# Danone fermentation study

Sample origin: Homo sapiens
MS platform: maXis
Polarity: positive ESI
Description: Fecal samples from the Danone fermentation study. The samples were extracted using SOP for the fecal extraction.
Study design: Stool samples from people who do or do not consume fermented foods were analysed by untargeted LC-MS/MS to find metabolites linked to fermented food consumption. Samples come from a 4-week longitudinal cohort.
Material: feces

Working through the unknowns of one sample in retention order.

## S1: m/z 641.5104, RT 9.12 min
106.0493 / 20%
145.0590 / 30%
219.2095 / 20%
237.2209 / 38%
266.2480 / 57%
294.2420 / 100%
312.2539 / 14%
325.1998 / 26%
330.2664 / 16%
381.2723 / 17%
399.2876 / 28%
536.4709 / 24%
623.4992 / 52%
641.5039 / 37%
Likely formula C36H68N2O7 ([M+H]+, ion C36H69N2O7+). (p = 0.97).
Possible structures for C36H68N2O7 [M+H]+ (probability): Topostin D (D640), CCCCCCCCCCCCCC(CC(=O)NCC(=O)NC(CO)C(=O)O)OC(=O)CCCCCCCCCCCC(C)C, p=0.14; CC(C)CCCCCCCCCCCC(=O)OC(CCCCCCCCCCC(C)C)CC(=O)NCC(=O)NC(CO)C(=O)O, p=0.14; NAGlySer 15:0/16:0, CCCCCCCCCCCCCCC(=O)OC(CCCCCCCC)CCCCCCC(=O)NCC(=O)NC(CO)C(=O)O, p=0.04; something else, p=0.68
Peak assignments: 106.0493: C3H8NO3+; 237.2209: C16H29O+; 266.2480: C17H32NO+; 294.2420: C18H32NO2+; 312.2539: C18H34NO3+; 325.1998: C18H29O5+; 330.2664: C21H34N2O+•; 399.2876: C21H39N2O5+; 623.4992: C36H67N2O6+ loss of H2O; 641.5039: C36H69N2O7+ precursor

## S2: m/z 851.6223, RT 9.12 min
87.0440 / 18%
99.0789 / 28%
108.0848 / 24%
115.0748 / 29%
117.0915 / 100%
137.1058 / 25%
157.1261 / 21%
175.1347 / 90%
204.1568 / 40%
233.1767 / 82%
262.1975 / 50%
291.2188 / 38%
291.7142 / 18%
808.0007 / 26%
Fragments with one fitting formula: 117.0915 C6H13O2+, 87.0440 C4H7O2+.

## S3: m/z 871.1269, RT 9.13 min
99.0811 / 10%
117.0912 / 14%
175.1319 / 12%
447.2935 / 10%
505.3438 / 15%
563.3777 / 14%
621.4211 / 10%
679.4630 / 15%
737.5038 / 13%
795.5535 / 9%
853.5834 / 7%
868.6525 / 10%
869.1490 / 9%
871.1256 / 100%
Fragments with one fitting formula: 117.0912 C6H13O2+, 99.0811 C6H11O+.

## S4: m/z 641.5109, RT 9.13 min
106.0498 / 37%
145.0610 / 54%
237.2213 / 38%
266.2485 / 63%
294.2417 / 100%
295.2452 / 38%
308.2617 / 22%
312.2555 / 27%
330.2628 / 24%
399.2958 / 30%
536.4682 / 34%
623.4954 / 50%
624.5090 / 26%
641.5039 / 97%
Fragments with one fitting formula: 145.0610 C5H9N2O3+, 106.0498 C3H8NO3+.

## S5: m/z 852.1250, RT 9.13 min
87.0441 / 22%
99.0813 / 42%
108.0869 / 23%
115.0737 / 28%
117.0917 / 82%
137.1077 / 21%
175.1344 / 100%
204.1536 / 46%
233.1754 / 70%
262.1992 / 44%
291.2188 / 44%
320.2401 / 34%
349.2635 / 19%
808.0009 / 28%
Fragments with one fitting formula: 137.1077 C8H13N2+, 117.0917 C6H13O2+, 99.0813 C6H11O+, 87.0441 C4H7O2+.

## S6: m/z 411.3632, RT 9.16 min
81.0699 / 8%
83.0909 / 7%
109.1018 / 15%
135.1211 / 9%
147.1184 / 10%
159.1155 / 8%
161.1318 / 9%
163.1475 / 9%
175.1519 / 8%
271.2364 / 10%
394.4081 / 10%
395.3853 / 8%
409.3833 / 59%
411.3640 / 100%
Ion formula probably C29H47O+.

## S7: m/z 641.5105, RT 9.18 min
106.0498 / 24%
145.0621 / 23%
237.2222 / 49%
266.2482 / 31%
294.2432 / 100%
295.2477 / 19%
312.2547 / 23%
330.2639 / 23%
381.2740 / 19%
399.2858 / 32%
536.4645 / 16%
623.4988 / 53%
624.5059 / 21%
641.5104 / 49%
Likely formula C36H68N2O7 ([M+H]+, ion C36H69N2O7+). (p = 1.00).
Possible structures for C36H68N2O7 [M+H]+ (probability): Topostin D (D640), CCCCCCCCCCCCCC(CC(=O)NCC(=O)NC(CO)C(=O)O)OC(=O)CCCCCCCCCCCC(C)C, p=0.14; CC(C)CCCCCCCCCCCC(=O)OC(CCCCCCCCCCC(C)C)CC(=O)NCC(=O)NC(CO)C(=O)O, p=0.14; NAGlySer 15:0/16:0, CCCCCCCCCCCCCCC(=O)OC(CCCCCCCC)CCCCCCC(=O)NCC(=O)NC(CO)C(=O)O, p=0.04; something else, p=0.68
Peak assignments: 106.0498: C3H8NO3+; 237.2222: C16H29O+; 266.2482: C17H32NO+; 294.2432: C18H32NO2+; 312.2547: C18H34NO3+; 330.2639: C18H36NO4+; 381.2740: C21H37N2O4+; 399.2858: C21H39N2O5+; 623.4988: C36H67N2O6+ loss of H2O; 624.5059: C36H68N2O6+•; 641.5104: C36H69N2O7+ precursor

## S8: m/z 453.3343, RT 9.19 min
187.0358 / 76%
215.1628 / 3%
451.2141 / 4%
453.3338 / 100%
Ion formula probably C30H45O3+. A better scan would help confirm this.

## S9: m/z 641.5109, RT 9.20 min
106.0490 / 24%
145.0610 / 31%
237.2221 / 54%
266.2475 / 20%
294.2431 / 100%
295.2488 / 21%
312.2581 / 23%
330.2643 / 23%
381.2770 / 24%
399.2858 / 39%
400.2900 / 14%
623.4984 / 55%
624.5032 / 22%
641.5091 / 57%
Likely formula C36H68N2O7 ([M+H]+, ion C36H69N2O7+). (p = 0.99).
Possible structures for C36H68N2O7 [M+H]+ (probability): Topostin D (D640), CCCCCCCCCCCCCC(CC(=O)NCC(=O)NC(CO)C(=O)O)OC(=O)CCCCCCCCCCCC(C)C, p=0.14; CC(C)CCCCCCCCCCCC(=O)OC(CCCCCCCCCCC(C)C)CC(=O)NCC(=O)NC(CO)C(=O)O, p=0.14; NAGlySer 15:0/16:0, CCCCCCCCCCCCCCC(=O)OC(CCCCCCCC)CCCCCCC(=O)NCC(=O)NC(CO)C(=O)O, p=0.04; something else, p=0.68
Peak assignments: 145.0610: C5H9N2O3+; 237.2221: C16H29O+; 266.2475: C17H32NO+; 294.2431: C18H32NO2+; 330.2643: C18H36NO4+; 381.2770: C21H37N2O4+; 399.2858: C21H39N2O5+; 623.4984: C36H67N2O6+ loss of H2O; 641.5091: C36H69N2O7+ precursor

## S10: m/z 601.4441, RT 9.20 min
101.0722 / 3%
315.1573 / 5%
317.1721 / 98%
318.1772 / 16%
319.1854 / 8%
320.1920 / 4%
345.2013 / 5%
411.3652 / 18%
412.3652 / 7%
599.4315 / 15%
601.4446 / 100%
Ion formula probably C37H61O6+. A better scan would help confirm this.

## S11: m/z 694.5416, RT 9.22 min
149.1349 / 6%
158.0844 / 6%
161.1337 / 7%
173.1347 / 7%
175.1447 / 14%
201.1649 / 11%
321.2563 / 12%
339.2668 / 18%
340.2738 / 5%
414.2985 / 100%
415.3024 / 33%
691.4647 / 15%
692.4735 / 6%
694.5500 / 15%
Ion formula probably C44H72NO5+. A better scan would help confirm this. (p = 0.87).
Peak assignments: 201.1649: C15H21+; 321.2563: C24H33+; 339.2668: C24H35O+; 414.2985: C26H40NO3+

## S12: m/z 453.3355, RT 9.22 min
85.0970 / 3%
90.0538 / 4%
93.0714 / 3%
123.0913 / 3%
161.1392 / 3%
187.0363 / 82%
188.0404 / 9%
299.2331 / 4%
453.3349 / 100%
Ion formula probably C30H45O3+. A better scan would help confirm this.

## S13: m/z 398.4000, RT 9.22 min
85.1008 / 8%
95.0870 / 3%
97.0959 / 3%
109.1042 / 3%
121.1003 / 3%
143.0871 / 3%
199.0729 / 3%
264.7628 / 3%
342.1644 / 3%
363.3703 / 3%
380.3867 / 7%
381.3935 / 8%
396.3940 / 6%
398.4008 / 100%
Ion formula probably C25H52NO2+.

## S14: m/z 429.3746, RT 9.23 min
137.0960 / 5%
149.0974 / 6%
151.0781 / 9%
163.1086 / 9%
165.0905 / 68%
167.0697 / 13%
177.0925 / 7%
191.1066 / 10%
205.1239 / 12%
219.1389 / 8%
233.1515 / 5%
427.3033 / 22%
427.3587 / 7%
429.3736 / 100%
Ion formula probably C29H49O2+. (p = 0.68).
Peak assignments: 137.0960: C9H13O+; 165.0905: C10H13O2+; 191.1066: C12H15O2+; 219.1389: C14H19O2+; 429.3736: C29H49O2+ precursor

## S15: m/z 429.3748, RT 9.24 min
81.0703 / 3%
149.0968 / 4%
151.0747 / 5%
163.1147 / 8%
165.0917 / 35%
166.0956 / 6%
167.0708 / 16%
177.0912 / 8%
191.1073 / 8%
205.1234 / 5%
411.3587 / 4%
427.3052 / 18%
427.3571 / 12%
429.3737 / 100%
Composition C29H49O2+; not identified further. A better scan would help confirm this. (p = 0.97).
Peak assignments: 81.0703: C6H9+; 149.0968: C10H13O+; 151.0747: C9H11O2+; 165.0917: C10H13O2+; 177.0912: C11H13O2+; 191.1073: C12H15O2+; 205.1234: C13H17O2+; 429.3737: C29H49O2+ precursor

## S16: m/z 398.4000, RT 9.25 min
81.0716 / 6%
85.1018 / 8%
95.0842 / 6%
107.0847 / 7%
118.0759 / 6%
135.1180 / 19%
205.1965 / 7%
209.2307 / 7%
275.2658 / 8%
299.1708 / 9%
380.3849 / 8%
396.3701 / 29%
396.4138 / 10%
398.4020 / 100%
Ion formula probably C25H52NO2+.

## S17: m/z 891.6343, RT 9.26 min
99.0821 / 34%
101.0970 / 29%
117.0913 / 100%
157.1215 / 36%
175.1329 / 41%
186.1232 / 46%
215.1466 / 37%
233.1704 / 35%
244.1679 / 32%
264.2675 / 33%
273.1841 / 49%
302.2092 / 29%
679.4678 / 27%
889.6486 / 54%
Fragments with one fitting formula: 117.0913 C6H13O2+, 101.0970 C6H13O+.

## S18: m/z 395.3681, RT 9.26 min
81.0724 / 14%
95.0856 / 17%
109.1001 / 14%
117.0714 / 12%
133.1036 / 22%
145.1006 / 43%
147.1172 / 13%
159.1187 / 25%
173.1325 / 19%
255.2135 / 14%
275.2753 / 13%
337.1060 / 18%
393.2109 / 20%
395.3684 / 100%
Ion formula probably C29H47+.

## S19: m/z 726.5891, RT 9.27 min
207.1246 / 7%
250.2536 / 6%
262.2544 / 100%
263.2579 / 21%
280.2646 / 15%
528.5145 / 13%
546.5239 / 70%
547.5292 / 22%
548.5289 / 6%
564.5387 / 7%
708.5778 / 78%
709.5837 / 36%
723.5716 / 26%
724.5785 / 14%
Tentatively the lipid HexCer 36:2;O2 (C42H79NO8, [M+H]+). (p = 0.63).
Peak assignments: 250.2536: C17H32N+; 262.2544: C18H32N+; 280.2646: C18H34NO+; 528.5145: C36H66NO+; 546.5239: C36H68NO2+; 708.5778: C42H78NO7+ loss of H2O

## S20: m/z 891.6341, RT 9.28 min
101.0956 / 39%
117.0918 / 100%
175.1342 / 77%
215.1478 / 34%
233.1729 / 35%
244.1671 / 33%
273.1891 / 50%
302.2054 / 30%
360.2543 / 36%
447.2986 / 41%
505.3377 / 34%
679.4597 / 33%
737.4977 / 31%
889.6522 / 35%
Fragments with one fitting formula: 117.0918 C6H13O2+.

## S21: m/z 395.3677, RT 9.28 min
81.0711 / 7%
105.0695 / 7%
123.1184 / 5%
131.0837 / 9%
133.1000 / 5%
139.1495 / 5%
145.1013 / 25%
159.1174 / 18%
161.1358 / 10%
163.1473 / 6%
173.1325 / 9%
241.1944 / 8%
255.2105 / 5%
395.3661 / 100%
Composition C29H47+; not identified further.

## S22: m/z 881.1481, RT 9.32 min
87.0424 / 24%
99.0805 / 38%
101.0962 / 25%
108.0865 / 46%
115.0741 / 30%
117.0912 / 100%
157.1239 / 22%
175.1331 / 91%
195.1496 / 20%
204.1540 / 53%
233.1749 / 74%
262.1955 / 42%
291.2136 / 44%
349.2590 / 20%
Fragments with one fitting formula: 117.0912 C6H13O2+, 101.0962 C6H13O+.

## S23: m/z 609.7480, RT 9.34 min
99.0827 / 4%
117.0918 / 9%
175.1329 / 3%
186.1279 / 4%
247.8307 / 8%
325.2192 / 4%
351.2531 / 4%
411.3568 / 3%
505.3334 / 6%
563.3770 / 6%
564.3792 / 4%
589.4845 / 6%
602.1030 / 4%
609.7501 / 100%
Fragments with one fitting formula: 117.0918 C6H13O2+.

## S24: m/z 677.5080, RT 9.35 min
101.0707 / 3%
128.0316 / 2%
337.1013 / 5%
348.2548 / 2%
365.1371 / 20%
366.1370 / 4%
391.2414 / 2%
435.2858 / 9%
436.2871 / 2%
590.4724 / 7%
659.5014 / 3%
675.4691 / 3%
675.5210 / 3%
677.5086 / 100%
Composition C37H70N2NaO7+; not identified further. This ion alone may not settle the call.

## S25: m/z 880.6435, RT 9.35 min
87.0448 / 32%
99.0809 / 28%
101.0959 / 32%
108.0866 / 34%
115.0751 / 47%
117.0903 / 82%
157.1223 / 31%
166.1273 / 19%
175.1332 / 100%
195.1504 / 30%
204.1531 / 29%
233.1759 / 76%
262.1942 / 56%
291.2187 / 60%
Fragments with one fitting formula: 99.0809 C6H11O+, 87.0448 C4H7O2+.

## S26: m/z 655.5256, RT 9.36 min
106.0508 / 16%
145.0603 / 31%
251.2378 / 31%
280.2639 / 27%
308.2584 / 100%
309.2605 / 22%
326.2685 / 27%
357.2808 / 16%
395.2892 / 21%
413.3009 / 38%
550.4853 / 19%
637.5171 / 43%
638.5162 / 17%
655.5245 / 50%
Likely formula C37H70N2O7 ([M+H]+, ion C37H71N2O7+). (p = 0.99).
Possible structures for C37H70N2O7 [M+H]+ (probability): CC(C)CCCCCCCCCCCC(=O)OC(CCCCCCCCCCCC(C)C)CC(=O)NCC(=O)NC(CO)C(=O)O, p=0.30; NAGlySer 15:0/17:0, CCCCCCCCCCCCCCC(=O)OC(CCCCCCCC)CCCCCCCC(=O)NCC(=O)NC(CO)C(=O)O, p=0.05; something else, p=0.65
Peak assignments: 106.0508: C3H8NO3+; 145.0603: C5H9N2O3+; 251.2378: C17H31O+; 280.2639: C18H34NO+; 308.2584: C19H34NO2+; 326.2685: C19H36NO3+; 357.2808: C24H37O2+; 395.2892: C22H39N2O4+; 413.3009: C22H41N2O5+; 550.4853: C34H64NO4+; 637.5171: C37H69N2O6+ loss of H2O; 655.5245: C37H71N2O7+ precursor

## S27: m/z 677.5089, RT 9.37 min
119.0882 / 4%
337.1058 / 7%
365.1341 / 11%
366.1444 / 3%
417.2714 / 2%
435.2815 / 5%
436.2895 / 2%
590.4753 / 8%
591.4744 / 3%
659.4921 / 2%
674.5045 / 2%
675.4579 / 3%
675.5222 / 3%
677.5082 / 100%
Ion formula probably C37H70N2NaO7+. A better scan would help confirm this.

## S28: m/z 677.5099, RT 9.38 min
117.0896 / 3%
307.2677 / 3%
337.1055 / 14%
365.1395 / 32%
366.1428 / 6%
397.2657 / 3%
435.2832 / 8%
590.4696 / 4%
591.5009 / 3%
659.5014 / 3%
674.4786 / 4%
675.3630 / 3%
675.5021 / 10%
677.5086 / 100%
Ion formula probably C37H70N2NaO7+. A better scan would help confirm this.

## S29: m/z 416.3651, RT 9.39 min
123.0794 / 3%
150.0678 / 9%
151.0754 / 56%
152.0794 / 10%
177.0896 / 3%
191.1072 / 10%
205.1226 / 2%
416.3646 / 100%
Formula candidates: C24H51NO2P+ (56% of fragment height).
